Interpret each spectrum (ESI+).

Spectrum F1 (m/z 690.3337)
67.0547; 152 = C5H7+ / 79.0544; 74 = C6H7+ / 91.0545; 134 = C7H7+ / 95.0493; 275 = C6H7O+ / 105.0702; 81 = C8H9+ / 117.0700; 167 = C9H9+ / 129.0700; 138 = C10H9+ / 131.0858; 200 = C10H11+ / 141.0699; 118 = C11H9+ / 143.0857; 79 = C11H11+ / 147.0802; 79 = C10H11O+ / 155.0853; 111 = C12H11+ / 167.0860; 92 = C13H11+ / 169.1019; 240 = C13H13+ / 173.0963; 78 = C12H13O+ / 193.1015; 96 = C15H13+ / 195.1176; 268 = C15H15+ / 209.1331; 78 = C16H17+ / 211.1486; 121 = C16H19+ / 235.1483; 83 = C18H19+ / 253.1589; 999 = C18H21O+ / 313.1792; 392 = C20H25O3+
Assignment: Likely formula C32H48O15 ([M+NH4]+, ion C32H52NO15+). RT = 268 s

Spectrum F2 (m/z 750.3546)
67.0547; 141 = C5H7+ / 81.0702; 116 = C6H9+ / 91.0543; 235 = C7H7+ / 93.0698; 206 = C7H9+ / 95.0492; 999 = C6H7O+ / 105.0700; 134 = C8H9+ / 117.0699; 187 = C9H9+ / 129.0699; 210 = C10H9+ / 131.0855; 193 = C10H11+ / 141.0696; 127 = C11H9+ / 143.0862; 155 = C11H11+ / 145.1010; 146 = C11H13+ / 155.0856; 173 = C12H11+ / 167.0856; 230 = C13H11+ / 169.1014; 246 = C13H13+ / 183.1166; 121 = C14H15+ / 195.1171; 587 = C15H15+ / 211.1482; 323 = C16H19+ / 235.1486; 170 = C18H19+ / 253.1590; 915 = C18H21O+ / 313.1801; 587 = C20H25O3+ / 373.2014; 188 = C22H29O5+
Assignment: Likely formula C34H52O17 ([M+NH4]+, ion C34H56NO17+). RT = 267 s

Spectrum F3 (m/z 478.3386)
60.0450; 692 = C2H6NO+ / 69.0703; 44 = C5H9+ / 81.0701; 57 = C6H9+ / 85.0288; 101 = C4H5O2+ / 91.9058; 47 / 95.0856; 58 = C7H11+ / 102.0549; 47 = C4H8NO2+ / 104.0707; 42 = C4H10NO2+ / 224.1133; 57 = C8H18NO6+ / 280.2644; 125 = C18H34NO+ / 298.2736; 146 = C18H36NO2+ / 316.2850; 999 = C18H38NO3+ / 358.2948; 62 = C20H40NO4+ / 460.3288; 61 = C24H46NO7+ (loss of H2O) / 478.3395; 339 = C24H48NO8+ precursor
Assignment: Tentatively the lipid HexCer 18:0;O2 (C24H47NO8, [M+H]+). RT = 266 s

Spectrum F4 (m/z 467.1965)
69.0702; 113 = C5H9+ / 79.0544; 89 = C6H7+ / 81.0702; 138 = C6H9+ / 93.0575; 126 = C6H7N+• / 93.0701; 189 = C7H9+ / 95.0854; 298 = C7H11+ / 107.0857; 152 = C8H11+ / 108.0445; 136 = C6H6NO+ / 113.0960; 104 = C7H13O+ / 121.1011; 151 = C9H13+ / 125.0963; 125 = C8H13O+ / 139.1116; 355 = C9H15O+ / 149.0600; 197 = C9H9O2+ / 156.0115; 342 = C6H6NO2S+ / 156.0770; 596 = C6H10N3O2+ / 157.1227; 128 = C9H17O2+ / 218.0232; 93 / 311.0788; 245 / 312.1270; 105 = C15H22NO4S+ / 337.0968; 354 = C14H17N4O4S+ / 449.1857; 280 = C21H29N4O5S+ (loss of H2O) / 467.1985; 999 = C21H31N4O6S+ precursor
Assignment: Best ion formula, uncertain: C21H31N4O6S+. RT = 267 s

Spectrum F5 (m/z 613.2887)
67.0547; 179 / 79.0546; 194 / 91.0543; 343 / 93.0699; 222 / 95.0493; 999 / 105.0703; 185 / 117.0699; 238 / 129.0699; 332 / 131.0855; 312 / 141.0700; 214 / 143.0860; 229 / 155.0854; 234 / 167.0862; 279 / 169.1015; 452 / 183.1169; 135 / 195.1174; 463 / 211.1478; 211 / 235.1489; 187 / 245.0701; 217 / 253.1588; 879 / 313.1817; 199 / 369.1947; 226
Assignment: Small ions: 169.1015 C13H13+, 167.0862 C13H11+, 155.0854 C12H11+, 143.0860 C11H11+, 141.0700 C11H9+, 131.0855 C10H11+, 129.0699 C10H9+, 117.0699 C9H9+, 105.0703 C8H9+, 95.0493 C6H7O+, 93.0699 C7H9+, 91.0543 C7H7+, 79.0546 C6H7+, 67.0547 C5H7+. Formula: undetermined. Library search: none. RT = 266 s

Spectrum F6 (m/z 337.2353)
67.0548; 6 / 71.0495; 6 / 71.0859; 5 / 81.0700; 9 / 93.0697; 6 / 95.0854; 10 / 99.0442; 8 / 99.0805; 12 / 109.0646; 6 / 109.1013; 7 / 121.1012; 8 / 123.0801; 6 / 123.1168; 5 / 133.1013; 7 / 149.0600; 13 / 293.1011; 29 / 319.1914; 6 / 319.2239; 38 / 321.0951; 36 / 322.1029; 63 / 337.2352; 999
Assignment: Best ion formula, uncertain: C18H34NaO4+. This scan alone may not settle the call. RT = 265 s

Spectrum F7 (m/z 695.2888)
67.0547; 334 = C5H7+ / 79.0545; 221 = C6H7+ / 81.0701; 184 = C6H9+ / 91.0545; 292 = C7H7+ / 95.0494; 216 = C6H7O+ / 105.0700; 218 = C8H9+ / 117.0701; 340 = C9H9+ / 129.0700; 222 = C10H9+ / 131.0857; 487 = C10H11+ / 141.0698; 387 = C11H9+ / 143.0854; 180 = C11H11+ / 155.0857; 207 = C12H11+ / 157.1013; 168 = C12H13+ / 167.0859; 246 = C13H11+ / 169.1016; 690 = C13H13+ / 170.1095; 179 = C13H14+• / 195.1173; 266 = C15H15+ / 253.1590; 999 = C18H21O+ / 395.1843; 174 = C22H28NaO5+ / 455.2042; 152 = C24H32NaO7+ / 635.2670; 258 = C30H44NaO13+ (loss of C2H4O2) / 695.2908; 549 = C32H48NaO15+ precursor
Assignment: Likely formula C32H48O15 ([M+Na]+, ion C32H48NaO15+). This ion alone may not settle the call. RT = 266 s

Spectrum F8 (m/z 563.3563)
79.0548; 31 = C6H7+ / 81.0702; 74 = C6H9+ / 93.0693; 49 = C7H9+ / 95.0856; 49 = C7H11+ / 109.1009; 33 = C8H13+ / 119.0855; 31 = C9H11+ / 123.0419; 35 = C5H8NaO2+ / 124.1211; 32 / 125.0961; 37 = C8H13O+ / 136.0552; 32 / 156.9861; 35 / 177.0892; 39 = C9H14NaO2+ / 193.1216; 35 = C12H17O2+ / 361.2360; 45 = C20H34NaO4+ / 363.2155; 87 = C19H32NaO5+ / 383.2959; 457 / 421.2558; 68 = C22H38NaO6+ / 427.6669; 42 / 447.2729; 207 = C24H40NaO6+ / 449.5160; 36 / 505.3144; 87 = C27H46NaO7+ (loss of C3H6O) / 563.3585; 999 = C30H52NaO8+ precursor
Assignment: Likely formula C30H52O8 ([M+Na]+, ion C30H52NaO8+). This scan alone may not settle the call. RT = 267 s.
Structure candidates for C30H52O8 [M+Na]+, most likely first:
CC(C)(O)C=CCC(C)(O)C1CCC(C)(C2CCC(C3(C)CCC(C(C)(O)CC=CC(C)(C)OO)O3)O2)O1 (0.17)
something else (0.83)

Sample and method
Species: Homo sapiens
Instrument: Q Exactive
Preparation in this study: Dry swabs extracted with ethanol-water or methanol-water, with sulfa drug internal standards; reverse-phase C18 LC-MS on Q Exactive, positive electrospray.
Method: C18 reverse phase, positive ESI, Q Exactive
Treatment: bacteriophage therapy with antibiotics
Time: day 14
Material: feces swab
Clinical group: Staphylococcus aureus device infection
Extract: ethanol-water (9:1)
Study: Bacteriophage
MassIVE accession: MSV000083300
